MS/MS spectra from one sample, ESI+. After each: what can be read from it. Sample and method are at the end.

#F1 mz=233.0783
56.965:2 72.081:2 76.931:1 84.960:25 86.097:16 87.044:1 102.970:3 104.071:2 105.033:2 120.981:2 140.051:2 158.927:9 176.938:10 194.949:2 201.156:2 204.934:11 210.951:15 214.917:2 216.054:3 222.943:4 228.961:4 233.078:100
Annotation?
Reads as inorganic or metal-containing ion. Observed at 23 s.

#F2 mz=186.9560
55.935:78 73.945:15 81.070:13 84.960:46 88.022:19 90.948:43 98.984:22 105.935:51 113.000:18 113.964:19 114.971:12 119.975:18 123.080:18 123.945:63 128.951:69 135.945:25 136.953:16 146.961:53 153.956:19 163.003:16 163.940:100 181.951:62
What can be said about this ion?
Reads as inorganic or metal-containing ion. Observed at 30 s.

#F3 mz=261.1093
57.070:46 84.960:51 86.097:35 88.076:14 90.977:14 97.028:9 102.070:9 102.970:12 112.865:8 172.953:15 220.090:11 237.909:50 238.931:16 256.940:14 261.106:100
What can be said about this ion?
Reads as inorganic or metal-containing ion. A better scan would help confirm this. Observed at 25 s.

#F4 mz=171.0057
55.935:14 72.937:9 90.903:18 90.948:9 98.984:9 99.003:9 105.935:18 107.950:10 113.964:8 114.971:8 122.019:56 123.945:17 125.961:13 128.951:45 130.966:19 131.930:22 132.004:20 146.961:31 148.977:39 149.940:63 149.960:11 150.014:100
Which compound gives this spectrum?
Reads as inorganic or metal-containing ion. Observed at 31 s.

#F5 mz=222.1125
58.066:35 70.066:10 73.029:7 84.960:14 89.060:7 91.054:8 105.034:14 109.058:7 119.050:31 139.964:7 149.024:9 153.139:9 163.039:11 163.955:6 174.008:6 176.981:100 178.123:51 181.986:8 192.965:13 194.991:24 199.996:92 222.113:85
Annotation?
Best ion formula, uncertain: C12H16NO3+. Much of the strong signal is not assigned to this ion. Observed at 28 s.

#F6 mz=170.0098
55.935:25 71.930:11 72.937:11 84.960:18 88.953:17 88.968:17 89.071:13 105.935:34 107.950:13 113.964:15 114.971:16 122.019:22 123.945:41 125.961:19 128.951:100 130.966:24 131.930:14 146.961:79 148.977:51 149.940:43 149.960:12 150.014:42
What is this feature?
Reads as inorganic or metal-containing ion. Observed at 26 s.

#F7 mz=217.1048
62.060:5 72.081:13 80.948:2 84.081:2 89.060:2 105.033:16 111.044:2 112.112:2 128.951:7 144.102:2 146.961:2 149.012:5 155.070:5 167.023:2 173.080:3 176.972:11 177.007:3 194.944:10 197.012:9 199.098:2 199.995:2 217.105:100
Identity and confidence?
Small ions: 144.102 C7H14NO2+, 112.112 C7H14N+, 89.060 C4H9O2+, 84.081 C5H10N+, 72.081 C4H10N+, 62.060 C2H8NO+. Observed at 27 s.

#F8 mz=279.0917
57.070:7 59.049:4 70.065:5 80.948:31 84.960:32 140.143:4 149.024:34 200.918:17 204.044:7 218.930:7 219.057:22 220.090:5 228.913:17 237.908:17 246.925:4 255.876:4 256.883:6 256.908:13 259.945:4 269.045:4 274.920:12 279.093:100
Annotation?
Small ions: 70.065 C4H8N+, 59.049 C3H7O+, 57.070 C4H9+. Commonly read as 70.065 (proline immonium), though other structures fit. Observed at 27 s.

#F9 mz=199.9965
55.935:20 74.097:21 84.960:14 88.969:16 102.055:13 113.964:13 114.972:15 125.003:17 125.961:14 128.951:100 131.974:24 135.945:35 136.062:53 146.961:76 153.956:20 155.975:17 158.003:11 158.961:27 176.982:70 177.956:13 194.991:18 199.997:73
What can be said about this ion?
Reads as inorganic or metal-containing ion. Observed at 25 s.

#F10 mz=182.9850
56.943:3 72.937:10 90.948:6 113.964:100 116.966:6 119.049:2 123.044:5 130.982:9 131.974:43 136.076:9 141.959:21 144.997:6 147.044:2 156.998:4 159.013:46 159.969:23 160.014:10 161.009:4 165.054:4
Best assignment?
Likely iron adduct ion: FeC5H7N2O2+. Observed at 20 s.

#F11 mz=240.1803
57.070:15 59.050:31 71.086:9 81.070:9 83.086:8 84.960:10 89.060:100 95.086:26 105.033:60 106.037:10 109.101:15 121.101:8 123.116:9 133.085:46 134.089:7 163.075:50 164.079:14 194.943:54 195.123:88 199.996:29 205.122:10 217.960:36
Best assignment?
Best ion formula, uncertain: C10H26NO5+. A better scan would help confirm this. Observed at 36 s.

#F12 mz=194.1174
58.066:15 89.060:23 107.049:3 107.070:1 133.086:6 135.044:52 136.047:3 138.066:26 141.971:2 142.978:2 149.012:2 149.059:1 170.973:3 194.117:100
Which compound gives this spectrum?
Composition C11H16NO2+; not identified further. A better scan would help confirm this. Observed at 34 s.
Fragment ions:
- 58.066 C3H8N+
- 107.049 C7H7O+ (loss of C4H9NO)
- 135.044 C8H7O2+ (loss of C3H9N)
- 194.117 C11H16NO2+ (precursor)
Possible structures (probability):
- (4-carboxyphenyl)methyl-trimethylazanium, C[N+](C)(C)Cc1ccc(C(=O)O)cc1 as [M]+ (22%)
- (3-carboxyphenyl)methyl-trimethylazanium, C[N+](C)(C)Cc1cccc(C(=O)O)c1 as [M]+ (17%)
- 1,3-Benzodioxolylbutanamine, CCC(N)Cc1ccc2c(c1)OCO2 as [M+H]+ (5%)
- none of these (56%)

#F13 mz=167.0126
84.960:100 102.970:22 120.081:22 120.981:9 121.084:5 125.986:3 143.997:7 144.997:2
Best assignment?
Likely calcium adduct ion: CaC5H7N2O2+. Observed at 31 s.

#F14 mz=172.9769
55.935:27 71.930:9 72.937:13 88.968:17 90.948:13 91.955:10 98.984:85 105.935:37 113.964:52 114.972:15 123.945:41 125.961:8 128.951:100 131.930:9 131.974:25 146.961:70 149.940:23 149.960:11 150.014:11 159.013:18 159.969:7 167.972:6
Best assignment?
Reads as inorganic or metal-containing ion. Observed at 20 s.

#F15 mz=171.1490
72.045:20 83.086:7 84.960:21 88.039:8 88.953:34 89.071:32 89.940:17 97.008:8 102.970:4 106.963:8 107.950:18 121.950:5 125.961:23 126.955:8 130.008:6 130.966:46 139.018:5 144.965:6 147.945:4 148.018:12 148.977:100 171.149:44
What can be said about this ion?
Best ion formula, uncertain: C9H19N2O+. Much of the strong signal is not assigned to this ion. Observed at 28 s.

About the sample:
Source: Leptospira
Mass spectrometer: Q Exactive
Study design: Leptospira was grown in two media (EMJH and a second medium, MM) and sampled after different cultivation times to determine how long cultivation is needed to detect enough molecules by mass spectrometry. Runs include a solvent blank, a standard mix and resuspension samples.
Preparation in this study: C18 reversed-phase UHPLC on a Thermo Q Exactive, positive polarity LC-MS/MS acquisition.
Method: C18 RP-UHPLC Q Exactive positive mode
Medium: EMJH medium
